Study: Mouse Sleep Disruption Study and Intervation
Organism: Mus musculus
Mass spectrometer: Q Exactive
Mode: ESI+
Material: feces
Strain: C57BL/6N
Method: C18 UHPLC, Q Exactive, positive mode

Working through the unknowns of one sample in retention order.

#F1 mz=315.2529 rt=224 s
67.0546 35 C5H7+
69.0702 18 C5H9+
79.0544 9 C6H7+
81.0701 61 C6H9+
83.0857 13 C6H11+
93.0700 18 C7H9+
95.0855 70 C7H11+
97.1011 12 C7H13+
105.0336 15 C7H5O+
107.0854 15 C8H11+
109.1012 43 C8H13+
121.1011 21 C9H13+
123.1167 24 C9H15+
133.1013 14 C10H13+
135.1166 18 C10H15+
137.1325 12 C10H17+
147.1169 14 C11H15+
149.0598 91
149.1322 10 C11H17+
150.0632 9
159.1167 8 C12H15+
161.1325 13 C12H17+
173.1319 11 C13H17+
243.2097 12 C18H27+ (H8O4 lost)
261.2211 31 C18H29O+ (3 H2O lost)
279.2314 100 C18H31O2+ (2 H2O lost)
280.2348 23
297.2425 15 C18H33O3+ (H2O lost)
Annotation: A weak lead: FA 18:1;O2, C18H34O4, [M+H]+.

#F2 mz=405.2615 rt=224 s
62.0605 16
81.0700 31 C6H9+
93.0698 22 C7H9+
95.0855 43 C7H11+
96.0445 30
104.0707 26
107.0856 21 C8H11+
109.1011 21 C8H13+
121.1009 10 C9H13+
133.1012 17 C10H13+
135.1170 16 C10H15+
145.1011 16 C11H13+
159.1173 18 C12H15+
195.1165 19 C15H15+
209.1315 14 C16H17+
305.2236 29
306.2290 10
323.2362 43 C23H31O+ (CH6O4 lost)
324.2394 17
333.2202 22 C24H29O+ (H8O4 lost)
351.2322 82 C24H31O2+ (3 H2O lost)
352.2365 20
353.2482 16
369.2427 100 C24H33O3+ (2 H2O lost)
370.2454 28
371.2576 41
387.2536 63 C24H35O4+ (H2O lost)
388.2537 24
Annotation: C24H37O5+; most likely C24H36O5 as [M+H]+. No structure assigned. Class: Steroids and steroid derivatives.

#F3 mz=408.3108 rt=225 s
81.0700 5 C6H9+
95.0855 4 C7H11+
105.0699 4 C8H9+
107.0855 5 C8H11+
119.0855 5 C9H11+
121.1012 3
133.1011 4 C10H13+
145.1012 6 C11H13+
147.1168 4
159.1169 7 C12H15+
185.1324 3
199.1479 5 C15H19+
213.1637 9 C16H21+
227.1793 5
241.1950 5
245.1534 5
247.1691 4
261.1846 3
313.2154 4 C21H29O2+ (C3H13NO2 lost)
319.2414 4
337.2523 6 C24H33O+ (H9NO3 lost)
355.2632 100 C24H35O2+ (2 H2O + NH3 lost)
356.2666 29
373.2737 28 C24H37O3+ (H2O + NH3 lost)
374.2771 9
Annotation: Tentatively 7alpha-hydroxy-3-oxo-5beta-cholan-24-oate, CC(CCC(=O)O)C1CCC2C3C(O)CC4CC(=O)CCC4(C)C3CCC12C or a related isomer (C24H38O4, [M+NH4]+). Class: Steroids and steroid derivatives.
Candidates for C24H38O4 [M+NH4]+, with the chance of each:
  Apocholic acid, CC(CCC(=O)O)C1CCC2=C3CCC4CC(O)CCC4(C)C3CC(O)C21C, p=0.30
  7alpha-hydroxy-3-oxo-5beta-cholan-24-oate, CC(CCC(=O)O)C1CCC2C3C(O)CC4CC(=O)CCC4(C)C3CCC12C, p=0.12
  something else, p=0.58

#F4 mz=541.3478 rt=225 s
67.0546 21 C5H7+
70.0655 82 C4H8N+
72.0810 16 C4H10N+
81.0701 24 C6H9+
95.0856 9 C7H11+
109.1012 11 C8H13+
123.1168 14 C9H15+
147.0802 10 C10H11O+
150.0914 45 C9H12NO+
151.0754 25 C9H11O2+
162.0910 16 C10H12NO+
163.0757 13 C10H11O2+
175.0752 13 C11H11O2+
245.1893 10 C17H25O+
342.2431 13
344.2586 16 C22H34NO2+
439.2951 55 C27H39N2O3+
440.2967 18
451.2956 27 C28H39N2O3+ (H10O5 lost)
452.2972 10
457.3064 100 C27H41N2O4+ (CH8O4 lost)
458.3098 34
469.3057 29 C28H41N2O4+ (H8O4 lost)
487.3165 45 C28H43N2O5+ (3 H2O lost)
488.3195 13
505.3256 20 C28H45N2O6+ (2 H2O lost)
523.3379 35 C28H47N2O7+ (H2O lost)
541.3535 31 C28H49N2O8+ precursor
Annotation: Tentative composition C28H49N2O8+.

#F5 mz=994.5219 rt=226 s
213.1645 4
337.2523 4 C24H33O+
355.2633 100 C24H35O2+
356.2667 22
373.2738 84 C24H37O3+
374.2771 20
391.2851 4
408.3111 13 C24H42NO4+
Annotation: Tentative composition C48H84NO16S2+. This ion alone may not settle the call.

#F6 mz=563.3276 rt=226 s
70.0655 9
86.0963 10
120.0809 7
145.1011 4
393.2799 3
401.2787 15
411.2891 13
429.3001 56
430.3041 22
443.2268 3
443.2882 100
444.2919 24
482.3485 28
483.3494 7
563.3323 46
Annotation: By mass alone: 86.0963 C5H12N+, 70.0655 C4H8N+.

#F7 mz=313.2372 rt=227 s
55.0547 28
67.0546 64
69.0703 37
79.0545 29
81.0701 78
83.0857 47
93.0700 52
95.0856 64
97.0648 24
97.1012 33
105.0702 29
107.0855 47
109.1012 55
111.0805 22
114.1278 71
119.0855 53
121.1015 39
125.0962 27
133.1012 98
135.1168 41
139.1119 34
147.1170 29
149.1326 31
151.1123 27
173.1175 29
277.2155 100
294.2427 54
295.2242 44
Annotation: Mass differences fit 2 H2O to 277.2155. By mass alone: 151.1123 C10H15O+, 149.1326 C11H17+, 135.1168 C10H15+, 121.1015 C9H13+, 114.1278 C7H16N+, 109.1012 C8H13+, 107.0855 C8H11+, 105.0702 C8H9+, 97.1012 C7H13+, 95.0856 C7H11+, 93.0700 C7H9+, 83.0857 C6H11+, 81.0701 C6H9+, 79.0545 C6H7+, 69.0703 C5H9+, 67.0546 C5H7+, 55.0547 C4H7+.

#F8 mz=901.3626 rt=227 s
70.0655 100 C4H8N+
72.0812 11 C4H10N+
86.0967 61 C5H12N+
87.0917 8 C4H11N2+
91.9248 9
120.0803 7
129.1020 8 C6H13N2O+
137.0595 7 C8H9O2+
137.0691 8 C5H10N2NaO+
147.1129 7 C6H15N2O2+
150.0080 7
172.1154 7
183.1498 13 C10H19N2O+
197.8413 7
217.1372 6
287.1374 12
355.2619 6
373.2772 7 C16H38N4NaO4+
377.2797 13
395.2907 47
396.2930 9
409.7040 7
413.2659 13
474.4407 6
558.2197 6 C29H33N3NaO7+
611.2381 22
637.2159 6
901.3754 38
Annotation: C48H54N4NaO12+; most likely C48H54N4O12 as [M+Na]+. No structure assigned. This ion alone may not settle the call.

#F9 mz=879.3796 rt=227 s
72.0811 6 C4H10N+
115.0867 5 C5H11N2O+
145.0284 16 C9H5O2+
177.0547 100 C10H9O3+
178.0580 8
248.1275 4 C14H18NO3+
265.1544 18 C14H21N2O3+
291.1335 13 C15H19N2O4+
293.0803 3
307.0955 6 C19H15O4+
325.1069 13
351.0866 18
355.2631 3
439.1861 8 C24H27N2O6+
Annotation: Tentative composition C48H55N4O12+.

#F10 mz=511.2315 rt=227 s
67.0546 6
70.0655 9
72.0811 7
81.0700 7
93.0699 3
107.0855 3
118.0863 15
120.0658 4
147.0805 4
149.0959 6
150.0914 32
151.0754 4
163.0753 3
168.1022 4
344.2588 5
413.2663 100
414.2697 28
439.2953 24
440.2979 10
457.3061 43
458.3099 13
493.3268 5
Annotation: Ion formula C24H40NaO8S+; adduct and structure open. This scan alone may not settle the call.

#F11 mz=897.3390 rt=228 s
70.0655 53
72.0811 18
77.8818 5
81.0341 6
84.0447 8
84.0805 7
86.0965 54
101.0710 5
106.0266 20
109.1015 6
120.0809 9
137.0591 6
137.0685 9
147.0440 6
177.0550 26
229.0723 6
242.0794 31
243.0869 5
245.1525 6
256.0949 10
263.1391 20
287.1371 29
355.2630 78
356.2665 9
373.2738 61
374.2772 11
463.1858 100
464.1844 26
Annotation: By mass alone: 109.1015 C8H13+, 101.0710 C4H9N2O+, 86.0965 C5H12N+, 84.0805 C5H10N+, 84.0447 C4H6NO+, 81.0341 C5H5O+, 72.0811 C4H10N+, 70.0655 C4H8N+. Commonly read as 86.0965 (leucine or isoleucine immonium), 70.0655 (proline immonium), though other structures fit.

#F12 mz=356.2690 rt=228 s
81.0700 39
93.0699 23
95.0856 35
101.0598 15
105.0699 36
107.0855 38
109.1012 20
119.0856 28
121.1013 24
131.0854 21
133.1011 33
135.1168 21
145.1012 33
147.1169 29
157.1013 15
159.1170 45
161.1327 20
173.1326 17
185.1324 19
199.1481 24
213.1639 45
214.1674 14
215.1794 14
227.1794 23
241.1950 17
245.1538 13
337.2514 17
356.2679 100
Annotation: Candidate ion formulas, none certain: C22H34N3O+ (100% of fragment height). By mass alone: 173.1326 C13H17+, 161.1327 C12H17+, 159.1170 C12H15+, 157.1013 C12H13+, 147.1169 C11H15+, 145.1012 C11H13+, 135.1168 C10H15+, 133.1011 C10H13+, 131.0854 C10H11+, 121.1013 C9H13+, 119.0856 C9H11+, 109.1012 C8H13+, 107.0855 C8H11+, 105.0699 C8H9+, 95.0856 C7H11+, 93.0699 C7H9+, 81.0700 C6H9+.

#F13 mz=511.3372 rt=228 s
67.0546 11 C5H7+
70.0655 12 C4H8N+
72.0811 12 C4H10N+
81.0337 6 C5H5O+
81.0701 16 C6H9+
96.0445 6 C5H6NO+
109.1012 7 C8H13+
118.0863 21 C5H12NO2+
123.1168 5 C9H15+
147.0804 9 C10H11O+
149.0961 7 C10H13O+
150.0914 76 C9H12NO+
151.0754 9 C9H11O2+
151.0944 7
163.0757 7 C10H11O2+
175.0756 6 C11H11O2+
175.1114 5 C12H15O+
245.1901 5 C17H25O+
344.2586 15 C22H34NO2+
413.2662 78
414.2698 24
439.2956 65 C27H39N2O3+ (H8O4 lost)
440.2989 23
457.3062 100 C27H41N2O4+ (3 H2O lost)
458.3094 36
475.3158 6 C27H43N2O5+ (2 H2O lost)
493.3266 14 C27H45N2O6+ (H2O lost)
511.3399 32 C27H47N2O7+ precursor
Annotation: C27H47N2O7+; most likely C27H46N2O7 as [M+H]+. No structure assigned. This scan alone may not settle the call.

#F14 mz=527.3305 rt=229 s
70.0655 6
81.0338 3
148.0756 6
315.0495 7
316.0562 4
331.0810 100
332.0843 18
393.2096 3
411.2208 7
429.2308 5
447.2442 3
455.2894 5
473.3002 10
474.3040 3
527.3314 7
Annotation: Tentative composition C27H47N2O8+. This scan alone may not settle the call. Some main peaks are unassigned, so the spectrum may be mixed.

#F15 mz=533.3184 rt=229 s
86.0962 3
140.0683 8 C5H11NNaO2+
142.9386 31
144.1022 4 C7H14NO2+
362.2325 10 C21H32NO4+
401.2766 19 C22H38N2NaO3+
402.2791 4
411.2212 5
413.2757 7 C23H38N2NaO3+
417.2371 4 C21H34N2NaO5+
429.2293 9
443.2878 100
444.2912 27
447.2412 27
465.2520 27
533.3164 37 C27H46N2NaO7+ precursor
Annotation: Tentative composition C27H46N2NaO7+. This ion alone may not settle the call.

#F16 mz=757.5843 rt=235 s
67.0546 4 C5H7+
70.0654 4
72.0811 28 C4H10N+
81.0700 5 C6H9+
147.0805 3
151.0756 4
163.0752 4 C10H11O2+
175.0752 5 C11H11O2+
227.1795 3
245.1897 8 C17H25O+
255.1741 5 C18H23O+
273.1846 9 C18H25O2+
290.2111 8 C18H28NO2+
344.2584 28 C22H34NO2+
345.2615 6
361.2850 88 C22H37N2O2+
362.2892 18
379.2956 100 C22H39N2O3+
380.2990 23
Annotation: Tentative composition C44H77N4O6+.

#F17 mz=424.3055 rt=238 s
95.0855 8 C7H11+
121.1010 4 C9H13+
145.1013 6 C11H13+
157.1014 6 C12H13+
199.1479 6 C15H19+
209.1323 7 C16H17+
211.1483 6 C16H19+
225.1639 6 C17H21+
227.1429 9 C16H19O+
235.1480 13
243.2095 4 C18H27+
245.1535 15
253.1583 14
271.1688 26
272.1722 5
285.1838 5
297.1848 8
317.2261 18
318.2299 5
335.2365 45 C24H31O+ (H11NO4 lost)
336.2399 13
353.2475 100 C24H33O2+ (H9NO3 lost)
354.2506 27
360.2527 8 C22H34NO3+ (C2H8O2 lost)
371.2579 50 C24H35O3+ (2 H2O + NH3 lost)
372.2617 14
389.2686 22 C24H37O4+ (H2O + NH3 lost)
390.2711 8
Annotation: Tentatively 7-Ketodeoxycholic acid, CC(CCC(=O)O)C1CCC2C3C(=O)CC4CC(O)CCC4(C)C3CC(O)C12C (C24H38O5, [M+NH4]+). Class: Steroids and steroid derivatives.
Candidates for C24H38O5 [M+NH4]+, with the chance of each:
  7-Ketodeoxycholic acid, CC(CCC(=O)O)C1CCC2C3C(=O)CC4CC(O)CCC4(C)C3CC(O)C12C, p=0.67
  something else, p=0.33

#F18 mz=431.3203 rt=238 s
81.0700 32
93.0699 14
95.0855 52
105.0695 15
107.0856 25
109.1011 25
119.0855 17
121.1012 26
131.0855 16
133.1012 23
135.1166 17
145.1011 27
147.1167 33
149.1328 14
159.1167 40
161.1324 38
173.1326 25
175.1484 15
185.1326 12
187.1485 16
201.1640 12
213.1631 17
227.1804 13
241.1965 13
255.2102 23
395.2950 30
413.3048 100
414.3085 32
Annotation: By mass alone: 173.1326 C13H17+, 161.1324 C12H17+, 159.1167 C12H15+, 149.1328 C11H17+, 147.1167 C11H15+, 145.1011 C11H13+, 135.1166 C10H15+, 133.1012 C10H13+, 131.0855 C10H11+, 121.1012 C9H13+, 119.0855 C9H11+, 109.1011 C8H13+, 107.0856 C8H11+, 105.0695 C8H9+, 95.0855 C7H11+, 93.0699 C7H9+, 81.0700 C6H9+.

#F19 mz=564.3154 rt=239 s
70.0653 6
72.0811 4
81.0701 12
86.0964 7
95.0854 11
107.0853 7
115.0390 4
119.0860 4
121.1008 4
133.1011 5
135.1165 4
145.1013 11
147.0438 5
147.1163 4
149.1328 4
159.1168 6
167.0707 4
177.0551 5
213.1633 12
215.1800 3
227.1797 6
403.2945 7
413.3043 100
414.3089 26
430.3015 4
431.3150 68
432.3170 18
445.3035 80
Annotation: Tentative composition C27H50NO9S+. This scan alone may not settle the call.
